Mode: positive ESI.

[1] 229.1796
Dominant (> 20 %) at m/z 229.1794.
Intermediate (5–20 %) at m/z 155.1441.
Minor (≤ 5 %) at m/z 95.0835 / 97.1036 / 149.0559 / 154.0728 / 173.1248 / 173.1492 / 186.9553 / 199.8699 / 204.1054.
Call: Ion C13H25O3+, likely [M+H]+ of C13H24O3; structure open. Observed at 5.1 min.

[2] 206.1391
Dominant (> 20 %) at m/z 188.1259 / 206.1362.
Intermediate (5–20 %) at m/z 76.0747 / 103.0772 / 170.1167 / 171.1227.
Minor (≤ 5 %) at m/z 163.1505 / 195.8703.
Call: [M+H]+ of C9H19NO4; a weak lead is Dexpanthenol, CC(C)(CO)C(O)C(=O)NCCCO or something close to it. Observed at 5.1 min.
Assigned peaks: 76.0747 = C3H10NO+; 170.1167 = C9H16NO2+; 188.1259 = C9H18NO3+; 206.1362 = C9H20NO4+ precursor
Possible structures for C9H19NO4 [M+H]+ (probability): Dexpanthenol, CC(C)(CO)C(O)C(=O)NCCCO: 0.21; CC(O)CNC(=O)C(O)C(C)(C)CO (in silico): 0.04; 4,4-dihydroxy-N-(3-hydroxypropyl)-3,3-dimethylbutanamide, CC(C)(CC(=O)NCCCO)C(O)O: 0.03; 2,4-dihydroxy-N-(3-hydroxypropyl)-2,3-dimethylbutanamide, CC(CO)C(C)(O)C(=O)NCCCO: 0.03; something else: 0.69

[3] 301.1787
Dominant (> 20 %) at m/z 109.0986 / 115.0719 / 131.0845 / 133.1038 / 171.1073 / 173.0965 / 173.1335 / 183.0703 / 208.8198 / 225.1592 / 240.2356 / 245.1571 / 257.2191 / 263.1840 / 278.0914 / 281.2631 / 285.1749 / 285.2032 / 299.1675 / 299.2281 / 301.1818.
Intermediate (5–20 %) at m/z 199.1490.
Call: Ion formula probably C19H25O3+. This scan alone may not settle the call. Some main peaks are unassigned, so the spectrum may be mixed. Observed at 5.1 min.

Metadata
Sample origin: Homo sapiens
Instrument: maXis
Preparation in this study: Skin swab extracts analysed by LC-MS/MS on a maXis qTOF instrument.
Material: skin swab extract
Study: skin swabs
Repository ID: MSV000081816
